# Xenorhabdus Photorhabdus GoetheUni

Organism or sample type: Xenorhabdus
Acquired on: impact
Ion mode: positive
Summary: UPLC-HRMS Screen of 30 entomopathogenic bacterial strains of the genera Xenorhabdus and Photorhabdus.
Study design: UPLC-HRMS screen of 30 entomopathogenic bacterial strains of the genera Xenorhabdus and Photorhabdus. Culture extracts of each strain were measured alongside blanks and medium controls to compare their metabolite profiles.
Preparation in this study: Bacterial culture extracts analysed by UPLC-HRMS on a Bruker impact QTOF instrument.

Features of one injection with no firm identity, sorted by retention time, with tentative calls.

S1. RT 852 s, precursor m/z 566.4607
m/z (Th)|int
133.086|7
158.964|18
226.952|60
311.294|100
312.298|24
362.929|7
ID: Tentatively CCCCCCCCCCCCCCCCCC(=O)OCCOCCOCCOCCOCCOCCO or a related isomer (C30H60O8, [M+NH4]+).

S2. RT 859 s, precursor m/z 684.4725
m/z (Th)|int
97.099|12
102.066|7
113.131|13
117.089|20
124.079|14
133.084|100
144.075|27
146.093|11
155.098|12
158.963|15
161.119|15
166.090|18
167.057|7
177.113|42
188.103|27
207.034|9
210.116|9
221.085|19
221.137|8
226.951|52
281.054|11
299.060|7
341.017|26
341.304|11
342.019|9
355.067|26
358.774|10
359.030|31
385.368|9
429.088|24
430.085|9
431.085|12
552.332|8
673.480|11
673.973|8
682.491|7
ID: By mass alone: 113.131 C8H17+, 97.099 C7H13+.

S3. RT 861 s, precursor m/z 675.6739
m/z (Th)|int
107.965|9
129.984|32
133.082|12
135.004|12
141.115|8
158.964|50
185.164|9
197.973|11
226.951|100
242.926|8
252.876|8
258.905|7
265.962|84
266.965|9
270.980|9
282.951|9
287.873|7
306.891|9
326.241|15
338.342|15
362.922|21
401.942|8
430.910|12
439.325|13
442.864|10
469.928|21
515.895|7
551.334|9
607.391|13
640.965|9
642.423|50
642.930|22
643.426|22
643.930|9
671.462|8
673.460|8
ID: Reads as inorganic or metal-containing ion.

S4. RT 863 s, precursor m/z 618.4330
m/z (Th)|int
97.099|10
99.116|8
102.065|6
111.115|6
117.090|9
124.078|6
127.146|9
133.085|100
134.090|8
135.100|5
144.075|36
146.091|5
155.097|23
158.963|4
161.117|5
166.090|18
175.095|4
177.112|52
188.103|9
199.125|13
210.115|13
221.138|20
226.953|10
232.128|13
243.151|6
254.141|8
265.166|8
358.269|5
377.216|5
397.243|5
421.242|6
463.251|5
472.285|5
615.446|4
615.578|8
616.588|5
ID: By mass alone: 127.146 C9H19+, 111.115 C8H15+, 99.116 C7H15+, 97.099 C7H13+.

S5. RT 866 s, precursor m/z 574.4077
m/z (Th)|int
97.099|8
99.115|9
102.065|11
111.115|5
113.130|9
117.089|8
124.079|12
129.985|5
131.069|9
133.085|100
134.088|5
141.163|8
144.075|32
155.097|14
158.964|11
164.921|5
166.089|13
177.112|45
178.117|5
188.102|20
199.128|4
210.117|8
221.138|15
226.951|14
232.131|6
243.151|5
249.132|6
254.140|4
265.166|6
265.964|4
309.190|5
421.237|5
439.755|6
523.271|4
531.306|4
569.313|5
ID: By mass alone: 141.163 C10H21+, 113.130 C8H17+, 111.115 C8H15+, 99.115 C7H15+, 97.099 C7H13+.

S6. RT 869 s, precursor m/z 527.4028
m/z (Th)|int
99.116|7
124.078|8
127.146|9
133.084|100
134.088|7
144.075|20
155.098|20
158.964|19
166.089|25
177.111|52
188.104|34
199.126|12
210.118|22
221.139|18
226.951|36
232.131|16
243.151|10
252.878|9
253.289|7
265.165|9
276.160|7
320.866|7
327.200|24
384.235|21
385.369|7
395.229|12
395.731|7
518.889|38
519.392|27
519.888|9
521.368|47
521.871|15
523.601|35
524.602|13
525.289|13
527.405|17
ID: By mass alone: 127.146 C9H19+, 99.116 C7H15+.

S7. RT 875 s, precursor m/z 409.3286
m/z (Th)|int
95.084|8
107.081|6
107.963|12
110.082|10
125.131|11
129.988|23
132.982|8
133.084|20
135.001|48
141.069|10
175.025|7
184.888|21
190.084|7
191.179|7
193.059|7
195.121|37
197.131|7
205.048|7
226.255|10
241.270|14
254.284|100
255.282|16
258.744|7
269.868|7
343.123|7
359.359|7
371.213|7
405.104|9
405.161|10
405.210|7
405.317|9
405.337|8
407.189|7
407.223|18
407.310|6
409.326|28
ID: Best ion formula, uncertain: C23H46NaO4+. Another ion of the same compound would help confirm this. Much of the strong signal is not assigned to this ion.

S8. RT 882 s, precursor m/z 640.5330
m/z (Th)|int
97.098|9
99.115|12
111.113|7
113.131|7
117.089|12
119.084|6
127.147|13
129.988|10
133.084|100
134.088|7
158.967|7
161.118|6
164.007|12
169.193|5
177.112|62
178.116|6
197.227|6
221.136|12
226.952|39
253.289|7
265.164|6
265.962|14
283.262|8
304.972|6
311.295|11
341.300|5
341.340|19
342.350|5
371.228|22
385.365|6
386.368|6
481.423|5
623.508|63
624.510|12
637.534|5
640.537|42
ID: Ion C34H74NO9+, likely [M+NH4]+ of C34H70O9; structure open.
Structure candidates for C34H70O9 [M+NH4]+, most likely first: 0.52 CCCCCCCCCCCCCCCCCCOCCOCCOCCOCCOCCOCCOCCOCCO | 0.48 something else
Assigned peaks: 640.537 = precursor | 623.508 = C34H71O9+ (loss of NH3) | 371.228 = C16H35O9+ | 341.340 = C22H45O2+ | 341.300 = C21H41O3+ | 311.295 = C20H39O2+ | 283.262 = C18H35O2+ | 265.164 = C12H25O6+ | 253.289 = C18H37+ | 197.227 = C14H29+ | 169.193 = C12H25+ | 127.147 = C9H19+ | 119.084 = C9H11+ | 117.089 = C6H13O2+ | 113.131 = C8H17+ | 99.115 = C7H15+

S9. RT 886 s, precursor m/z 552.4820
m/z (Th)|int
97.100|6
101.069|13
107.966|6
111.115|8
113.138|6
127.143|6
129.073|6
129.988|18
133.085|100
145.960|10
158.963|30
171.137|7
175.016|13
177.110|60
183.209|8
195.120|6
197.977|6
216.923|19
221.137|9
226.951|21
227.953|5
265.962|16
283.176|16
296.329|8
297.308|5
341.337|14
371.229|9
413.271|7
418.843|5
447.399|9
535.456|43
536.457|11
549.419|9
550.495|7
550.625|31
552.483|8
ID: Best ion formula, uncertain: C30H66NO7+.

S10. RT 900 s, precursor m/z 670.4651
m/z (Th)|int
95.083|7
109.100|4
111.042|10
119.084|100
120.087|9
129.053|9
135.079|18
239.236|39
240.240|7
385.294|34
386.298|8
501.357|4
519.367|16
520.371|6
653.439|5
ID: Best ion formula, uncertain: C40H64NO7+.
Assigned peaks: 653.439 = C40H61O7+ (loss of NH3) | 519.367 = C31H51O6+ (loss of C9H13NO) | 501.357 = C31H49O5+ (loss of C9H15NO2) | 239.236 = C16H31O+ | 135.079 = C9H11O+ | 129.053 = C6H9O3+ | 119.084 = C9H11+ | 111.042 = C6H7O2+ | 109.100 = C8H13+ | 95.083 = C7H11+
